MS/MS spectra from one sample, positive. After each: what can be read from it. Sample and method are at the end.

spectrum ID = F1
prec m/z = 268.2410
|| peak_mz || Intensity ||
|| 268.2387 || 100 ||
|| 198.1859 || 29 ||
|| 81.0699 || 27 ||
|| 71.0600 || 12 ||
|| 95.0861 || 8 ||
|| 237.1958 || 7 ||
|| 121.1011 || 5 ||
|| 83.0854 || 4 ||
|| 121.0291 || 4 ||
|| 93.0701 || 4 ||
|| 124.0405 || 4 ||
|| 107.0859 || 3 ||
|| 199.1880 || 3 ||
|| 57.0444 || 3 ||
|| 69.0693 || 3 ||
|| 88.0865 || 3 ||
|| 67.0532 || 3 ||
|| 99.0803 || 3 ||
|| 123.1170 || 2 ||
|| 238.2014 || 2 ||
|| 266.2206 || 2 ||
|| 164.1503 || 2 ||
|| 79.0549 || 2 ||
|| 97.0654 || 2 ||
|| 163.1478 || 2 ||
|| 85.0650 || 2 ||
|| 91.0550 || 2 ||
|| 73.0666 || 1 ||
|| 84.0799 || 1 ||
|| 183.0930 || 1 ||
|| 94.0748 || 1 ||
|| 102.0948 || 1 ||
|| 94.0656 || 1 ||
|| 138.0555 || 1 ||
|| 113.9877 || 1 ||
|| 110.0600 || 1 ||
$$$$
Losses from the precursor: CH5N to 237.1958. Small ions: 57.0444 C2H5N2+. Formula candidates: C15H30N3O+ (81% of fragment height). Retention 1282 s.

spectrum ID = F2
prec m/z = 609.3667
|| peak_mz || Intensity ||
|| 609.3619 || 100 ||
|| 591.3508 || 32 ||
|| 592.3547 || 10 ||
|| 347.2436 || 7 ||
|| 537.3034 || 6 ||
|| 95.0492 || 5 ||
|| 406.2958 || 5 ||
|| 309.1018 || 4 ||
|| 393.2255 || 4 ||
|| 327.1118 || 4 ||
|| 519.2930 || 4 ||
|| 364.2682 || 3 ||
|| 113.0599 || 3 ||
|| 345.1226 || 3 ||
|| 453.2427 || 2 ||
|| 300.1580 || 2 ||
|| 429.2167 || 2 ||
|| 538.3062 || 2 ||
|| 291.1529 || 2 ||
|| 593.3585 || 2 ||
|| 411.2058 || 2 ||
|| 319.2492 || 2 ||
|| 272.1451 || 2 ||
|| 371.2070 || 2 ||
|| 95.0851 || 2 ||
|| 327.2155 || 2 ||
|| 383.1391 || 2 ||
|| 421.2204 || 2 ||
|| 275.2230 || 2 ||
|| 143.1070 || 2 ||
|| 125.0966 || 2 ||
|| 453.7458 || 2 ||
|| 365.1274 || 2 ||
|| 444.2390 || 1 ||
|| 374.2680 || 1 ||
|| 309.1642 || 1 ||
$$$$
Losses from the precursor: H2O to 591.3508. Small ions: 95.0851 C7H11+. Retention 1287 s.

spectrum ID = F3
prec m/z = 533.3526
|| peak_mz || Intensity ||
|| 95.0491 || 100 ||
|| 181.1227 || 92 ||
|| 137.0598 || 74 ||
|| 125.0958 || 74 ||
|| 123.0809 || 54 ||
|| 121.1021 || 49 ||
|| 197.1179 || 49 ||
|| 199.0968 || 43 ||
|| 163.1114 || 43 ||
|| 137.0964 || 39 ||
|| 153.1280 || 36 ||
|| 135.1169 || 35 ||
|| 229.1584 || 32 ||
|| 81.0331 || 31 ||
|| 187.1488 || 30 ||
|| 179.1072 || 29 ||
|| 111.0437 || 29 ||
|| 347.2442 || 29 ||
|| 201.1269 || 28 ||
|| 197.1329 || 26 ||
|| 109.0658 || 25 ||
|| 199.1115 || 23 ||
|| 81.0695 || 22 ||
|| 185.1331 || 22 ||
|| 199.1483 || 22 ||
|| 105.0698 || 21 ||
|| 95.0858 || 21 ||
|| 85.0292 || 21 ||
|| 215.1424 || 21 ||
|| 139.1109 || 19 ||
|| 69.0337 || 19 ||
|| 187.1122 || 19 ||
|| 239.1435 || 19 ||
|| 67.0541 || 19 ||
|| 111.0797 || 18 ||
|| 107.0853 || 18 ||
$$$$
Ion formula probably C31H49O7+. Estimated probability 0.65. Retention 1290 s.
Peaks:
67.0541 C5H7+
69.0337 C4H5O+
81.0331 C5H5O+
81.0695 C6H9+
85.0292 C4H5O2+
95.0491 C6H7O+
95.0858 C7H11+
105.0698 C8H9+
107.0853 C8H11+
109.0658 C7H9O+
111.0437 C6H7O2+
111.0797 C7H11O+
121.1021 C9H13+
123.0809 C8H11O+
125.0958 C8H13O+
135.1169 C10H15+
137.0598 C8H9O2+
137.0964 C9H13O+
139.1109 C9H15O+
153.1280 C10H17O+
163.1114 C11H15O+
179.1072 C11H15O2+
181.1227 C11H17O2+
185.1331 C14H17+
187.1122 C13H15O+
187.1488 C14H19+
197.1179 C11H17O3+
197.1329 C15H17+
199.0968 C10H15O4+
199.1115 C14H15O+
199.1483 C15H19+
201.1269 C14H17O+
215.1424 C15H19O+
229.1584 C16H21O+
239.1435 C17H19O+
347.2442 C18H35O6+ (C13H14O lost)

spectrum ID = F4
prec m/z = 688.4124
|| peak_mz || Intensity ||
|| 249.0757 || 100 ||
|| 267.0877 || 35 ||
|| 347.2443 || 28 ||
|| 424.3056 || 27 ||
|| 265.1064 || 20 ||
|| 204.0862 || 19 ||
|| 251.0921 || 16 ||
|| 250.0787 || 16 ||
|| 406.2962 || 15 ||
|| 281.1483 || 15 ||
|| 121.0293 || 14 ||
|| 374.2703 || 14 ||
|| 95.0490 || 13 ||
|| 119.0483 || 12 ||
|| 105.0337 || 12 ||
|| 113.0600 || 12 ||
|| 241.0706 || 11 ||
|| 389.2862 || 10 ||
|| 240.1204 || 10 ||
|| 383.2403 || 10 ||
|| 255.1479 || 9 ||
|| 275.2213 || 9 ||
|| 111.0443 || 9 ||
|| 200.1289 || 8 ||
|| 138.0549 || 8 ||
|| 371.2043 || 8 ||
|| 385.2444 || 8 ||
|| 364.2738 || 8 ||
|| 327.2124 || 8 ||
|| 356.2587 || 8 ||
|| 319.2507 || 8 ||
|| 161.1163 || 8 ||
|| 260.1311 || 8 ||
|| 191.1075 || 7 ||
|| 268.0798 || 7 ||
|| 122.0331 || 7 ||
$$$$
Formula candidates: C38H58NO10+ (100% of fragment height). Retention 1291 s.

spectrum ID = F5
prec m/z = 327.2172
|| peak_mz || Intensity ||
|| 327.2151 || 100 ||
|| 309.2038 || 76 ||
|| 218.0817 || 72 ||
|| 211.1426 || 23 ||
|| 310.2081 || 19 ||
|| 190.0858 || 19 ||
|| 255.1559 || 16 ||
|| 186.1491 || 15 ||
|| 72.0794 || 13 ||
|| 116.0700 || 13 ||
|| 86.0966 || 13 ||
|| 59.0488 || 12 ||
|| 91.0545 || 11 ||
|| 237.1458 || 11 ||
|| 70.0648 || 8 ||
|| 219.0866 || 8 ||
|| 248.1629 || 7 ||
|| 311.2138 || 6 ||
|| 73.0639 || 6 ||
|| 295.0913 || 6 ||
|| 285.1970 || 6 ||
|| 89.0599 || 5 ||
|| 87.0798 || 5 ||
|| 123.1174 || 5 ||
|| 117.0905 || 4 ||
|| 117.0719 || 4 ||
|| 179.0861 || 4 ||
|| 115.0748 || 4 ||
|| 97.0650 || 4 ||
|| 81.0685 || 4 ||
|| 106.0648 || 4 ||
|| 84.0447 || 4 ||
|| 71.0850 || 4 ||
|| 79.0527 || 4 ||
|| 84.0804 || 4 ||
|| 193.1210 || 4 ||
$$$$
Losses from the precursor: H2O to 309.2038. Small ions: 123.1174 C9H15+, 116.0700 C5H10NO2+, 91.0545 C7H7+, 89.0599 C4H9O2+, 86.0966 C5H12N+, 70.0648 C4H8N+, 59.0488 C3H7O+. Retention 1291 s.

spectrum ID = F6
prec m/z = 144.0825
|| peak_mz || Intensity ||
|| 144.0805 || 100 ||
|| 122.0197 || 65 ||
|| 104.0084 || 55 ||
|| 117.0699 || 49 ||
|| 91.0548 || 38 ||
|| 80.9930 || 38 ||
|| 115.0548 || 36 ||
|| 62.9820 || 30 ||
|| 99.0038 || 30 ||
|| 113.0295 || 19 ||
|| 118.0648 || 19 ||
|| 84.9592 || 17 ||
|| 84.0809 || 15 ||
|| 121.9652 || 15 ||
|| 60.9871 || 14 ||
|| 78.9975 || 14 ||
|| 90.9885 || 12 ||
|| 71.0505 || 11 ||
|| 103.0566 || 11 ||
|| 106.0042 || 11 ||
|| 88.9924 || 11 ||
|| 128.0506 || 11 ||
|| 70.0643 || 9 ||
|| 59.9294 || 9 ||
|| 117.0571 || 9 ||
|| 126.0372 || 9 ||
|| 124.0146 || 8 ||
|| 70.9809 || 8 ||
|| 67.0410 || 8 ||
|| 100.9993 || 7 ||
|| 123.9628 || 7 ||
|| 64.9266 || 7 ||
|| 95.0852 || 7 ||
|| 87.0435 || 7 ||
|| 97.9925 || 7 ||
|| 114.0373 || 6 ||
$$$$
The ion is C10H10N+. Much of the strong signal is not assigned to this ion. Retention 1294 s.

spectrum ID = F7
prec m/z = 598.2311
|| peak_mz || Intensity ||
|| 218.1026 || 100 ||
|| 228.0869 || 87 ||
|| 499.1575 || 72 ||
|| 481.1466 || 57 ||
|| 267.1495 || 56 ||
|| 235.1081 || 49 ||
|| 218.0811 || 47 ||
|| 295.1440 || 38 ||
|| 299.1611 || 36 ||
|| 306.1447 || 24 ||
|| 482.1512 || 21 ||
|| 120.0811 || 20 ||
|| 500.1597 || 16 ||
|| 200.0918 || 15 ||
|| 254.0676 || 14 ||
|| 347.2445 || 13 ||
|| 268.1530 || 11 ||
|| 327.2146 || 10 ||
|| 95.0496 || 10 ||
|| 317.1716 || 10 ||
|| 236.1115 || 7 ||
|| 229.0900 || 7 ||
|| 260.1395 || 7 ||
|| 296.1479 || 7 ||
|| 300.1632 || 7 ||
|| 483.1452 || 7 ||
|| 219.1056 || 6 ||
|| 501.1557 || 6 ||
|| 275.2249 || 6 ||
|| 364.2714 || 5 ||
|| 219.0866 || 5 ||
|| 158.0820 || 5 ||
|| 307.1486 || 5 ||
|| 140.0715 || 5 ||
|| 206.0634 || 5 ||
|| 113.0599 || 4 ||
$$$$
Small ions: 158.0820 C7H12NO3+, 120.0811 C8H10N+. Retention 1295 s.

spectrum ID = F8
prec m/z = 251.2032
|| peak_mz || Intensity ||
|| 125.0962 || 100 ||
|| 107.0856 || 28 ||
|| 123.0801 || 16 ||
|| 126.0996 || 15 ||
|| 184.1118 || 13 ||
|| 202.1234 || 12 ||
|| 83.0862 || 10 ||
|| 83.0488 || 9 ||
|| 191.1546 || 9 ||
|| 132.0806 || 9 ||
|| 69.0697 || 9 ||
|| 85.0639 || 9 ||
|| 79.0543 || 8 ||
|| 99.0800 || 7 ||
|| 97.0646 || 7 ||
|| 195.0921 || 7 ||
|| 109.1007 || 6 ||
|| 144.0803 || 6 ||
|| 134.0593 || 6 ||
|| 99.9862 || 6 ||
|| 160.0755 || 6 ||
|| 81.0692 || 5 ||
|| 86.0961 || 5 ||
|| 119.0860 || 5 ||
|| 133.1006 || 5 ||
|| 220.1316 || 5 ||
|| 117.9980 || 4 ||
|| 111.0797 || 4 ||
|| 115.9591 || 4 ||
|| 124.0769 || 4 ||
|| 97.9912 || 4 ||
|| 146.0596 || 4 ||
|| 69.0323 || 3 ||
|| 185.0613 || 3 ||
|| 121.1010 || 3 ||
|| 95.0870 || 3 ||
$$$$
Ion formula probably C16H27O2+. Estimated probability 0.86. Retention 1298 s.
Peaks:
69.0697 C5H9+ (C11H18O2 lost)
79.0543 C6H7+ (C10H20O2 lost)
81.0692 C6H9+ (C10H18O2 lost)
83.0488 C5H7O+ (C11H20O lost)
83.0862 C6H11+ (C10H16O2 lost)
85.0639 C5H9O+ (C11H18O lost)
97.0646 C6H9O+ (C10H18O lost)
99.0800 C6H11O+ (C10H16O lost)
107.0856 C8H11+ (C8H16O2 lost)
109.1007 C8H13+ (C8H14O2 lost)
119.0860 C9H11+ (C7H16O2 lost)
123.0801 C8H11O+ (C8H16O lost)
125.0962 C8H13O+ (C8H14O lost)
133.1006 C10H13+ (C6H14O2 lost)
Structure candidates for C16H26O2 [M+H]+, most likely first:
C=CC1(C)CCC(C)(C(C)C(=O)CC=C(C)C)O1: 0.14
(6-methylcyclohex-3-en-1-yl)methyl 2-ethylhex-2-enoate, CCCC=C(CC)C(=O)OCC1CC=CCC1C: 0.04
Sclareolide, CC1(C)CCCC2(C)C1CCC1(C)OC(=O)CC12: 0.03
none of these: 0.79

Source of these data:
Sample origin: Nocardia
Mass spectrometer: maXis
Preparation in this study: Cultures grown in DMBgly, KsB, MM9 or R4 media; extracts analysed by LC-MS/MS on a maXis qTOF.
Study design: Paired omics dataset of Pseudomonas, Streptomyces and Nocardia strains grown in different media, with medium controls and blanks. Metabolites were profiled by LC-MS for molecular networking.
Sample metadata: medium: MM9; strain: IFM0406
Title: Dataset Creation from GNPS Molcular Networking - Pseudomonas, streptomycetes, and Nocardia spp.
Keywords: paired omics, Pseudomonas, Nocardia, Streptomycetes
